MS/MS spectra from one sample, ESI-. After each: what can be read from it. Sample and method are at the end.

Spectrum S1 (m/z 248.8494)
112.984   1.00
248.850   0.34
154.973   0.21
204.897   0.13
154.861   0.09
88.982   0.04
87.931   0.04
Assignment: Reads as inorganic or metal-containing ion. The spectrum may be mixed. Elutes at 8 s. Energy setting: 21.5.

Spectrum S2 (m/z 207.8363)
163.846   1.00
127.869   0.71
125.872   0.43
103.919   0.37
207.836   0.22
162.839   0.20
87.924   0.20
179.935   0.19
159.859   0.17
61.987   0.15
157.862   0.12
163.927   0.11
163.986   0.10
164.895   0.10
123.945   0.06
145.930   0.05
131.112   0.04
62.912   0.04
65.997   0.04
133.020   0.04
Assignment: Reads as inorganic or metal-containing ion. The spectrum may be mixed. Elutes at 7 s. Energy setting: 21.5.

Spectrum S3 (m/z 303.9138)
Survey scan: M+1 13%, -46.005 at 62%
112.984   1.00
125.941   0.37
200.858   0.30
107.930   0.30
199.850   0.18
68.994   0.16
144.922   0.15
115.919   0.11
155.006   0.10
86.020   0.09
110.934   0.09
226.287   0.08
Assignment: Reads as inorganic or metal-containing ion. Elutes at 8 s. Energy setting: 21.5.

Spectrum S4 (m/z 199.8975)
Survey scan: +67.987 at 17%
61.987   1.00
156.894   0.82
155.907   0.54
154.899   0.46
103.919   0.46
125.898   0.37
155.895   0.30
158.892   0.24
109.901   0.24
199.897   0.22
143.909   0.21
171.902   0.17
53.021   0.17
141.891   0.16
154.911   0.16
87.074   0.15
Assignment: Reads as inorganic or metal-containing ion. Elutes at 6 s. Energy setting: 21.5.

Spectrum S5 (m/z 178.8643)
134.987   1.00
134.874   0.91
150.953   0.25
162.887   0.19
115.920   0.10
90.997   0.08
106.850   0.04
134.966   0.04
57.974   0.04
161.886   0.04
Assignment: Reads as inorganic or metal-containing ion. The spectrum may be mixed. Elutes at 9 s. Energy setting: 21.5.

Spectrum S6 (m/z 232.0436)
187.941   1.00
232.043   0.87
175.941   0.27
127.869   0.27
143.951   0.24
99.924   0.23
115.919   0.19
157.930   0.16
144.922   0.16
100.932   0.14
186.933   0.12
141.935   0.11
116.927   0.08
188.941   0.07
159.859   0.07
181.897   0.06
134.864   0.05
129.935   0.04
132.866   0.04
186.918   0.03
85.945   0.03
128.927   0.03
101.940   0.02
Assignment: Reads as inorganic or metal-containing ion. The spectrum may be mixed. Elutes at 6 s. Energy setting: 21.5.

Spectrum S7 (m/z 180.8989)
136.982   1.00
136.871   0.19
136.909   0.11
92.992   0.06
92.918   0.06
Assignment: Reads as inorganic or metal-containing ion. The spectrum may be mixed. Elutes at 6 s. Energy setting: 21.5.

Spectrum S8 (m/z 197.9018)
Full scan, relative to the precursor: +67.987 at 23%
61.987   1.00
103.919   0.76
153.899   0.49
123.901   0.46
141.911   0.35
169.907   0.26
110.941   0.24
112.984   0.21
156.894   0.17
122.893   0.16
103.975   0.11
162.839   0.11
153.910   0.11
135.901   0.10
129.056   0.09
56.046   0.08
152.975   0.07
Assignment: Reads as inorganic or metal-containing ion. Elutes at 7 s. Energy setting: 21.5.

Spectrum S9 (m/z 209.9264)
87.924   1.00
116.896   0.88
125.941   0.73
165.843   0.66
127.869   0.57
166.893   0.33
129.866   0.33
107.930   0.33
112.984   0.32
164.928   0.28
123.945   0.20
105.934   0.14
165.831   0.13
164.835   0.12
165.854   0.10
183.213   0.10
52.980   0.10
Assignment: Reads as inorganic or metal-containing ion. Elutes at 7 s. Energy setting: 21.5.

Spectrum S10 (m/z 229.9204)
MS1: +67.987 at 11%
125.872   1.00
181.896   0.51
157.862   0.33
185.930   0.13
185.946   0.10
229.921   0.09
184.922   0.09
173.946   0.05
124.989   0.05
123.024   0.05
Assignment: Reads as inorganic or metal-containing ion. Elutes at 8 s. Energy setting: 21.5.

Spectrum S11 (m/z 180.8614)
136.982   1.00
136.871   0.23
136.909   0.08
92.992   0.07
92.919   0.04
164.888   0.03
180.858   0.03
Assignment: Reads as inorganic or metal-containing ion. The spectrum may be mixed. Elutes at 8 s. Energy setting: 21.5.

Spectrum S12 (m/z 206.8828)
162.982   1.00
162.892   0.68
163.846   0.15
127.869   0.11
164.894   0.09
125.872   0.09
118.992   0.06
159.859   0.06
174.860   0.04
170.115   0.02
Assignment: Reads as inorganic or metal-containing ion. The spectrum may be mixed. Elutes at 8 s. Energy setting: 21.5.

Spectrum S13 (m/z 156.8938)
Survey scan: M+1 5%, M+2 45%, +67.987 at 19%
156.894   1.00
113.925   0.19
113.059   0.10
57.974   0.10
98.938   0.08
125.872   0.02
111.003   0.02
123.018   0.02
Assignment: Reads as inorganic or metal-containing ion. Elutes at 7 s. Energy setting: 21.5.

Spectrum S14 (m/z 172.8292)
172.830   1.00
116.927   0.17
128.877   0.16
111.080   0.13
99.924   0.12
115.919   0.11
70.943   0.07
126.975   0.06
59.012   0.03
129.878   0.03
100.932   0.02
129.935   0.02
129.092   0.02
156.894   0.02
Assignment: Reads as inorganic or metal-containing ion. The spectrum may be mixed. Elutes at 7 s. Energy setting: 21.5.

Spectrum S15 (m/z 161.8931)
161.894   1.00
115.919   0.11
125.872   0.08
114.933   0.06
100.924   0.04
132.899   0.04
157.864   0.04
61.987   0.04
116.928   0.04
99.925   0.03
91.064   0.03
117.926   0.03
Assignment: Reads as inorganic or metal-containing ion. The spectrum may be mixed. Elutes at 9 s. Energy setting: 21.5.

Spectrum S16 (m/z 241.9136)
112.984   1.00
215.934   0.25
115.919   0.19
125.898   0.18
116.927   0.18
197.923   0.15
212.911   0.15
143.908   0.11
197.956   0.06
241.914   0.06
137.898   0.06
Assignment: Reads as inorganic or metal-containing ion. Elutes at 9 s. Energy setting: 21.5.

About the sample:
Source: Solanum lycopersicum
Mass spectrometer: Thermo Q Exactive Plus Orbitrap
Material: roots
Treatment: hypoxia (48 h waterlogging)
Extract: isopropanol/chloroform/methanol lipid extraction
Method: C30 reversed phase, negative mode
Strain: Moneymaker
Sample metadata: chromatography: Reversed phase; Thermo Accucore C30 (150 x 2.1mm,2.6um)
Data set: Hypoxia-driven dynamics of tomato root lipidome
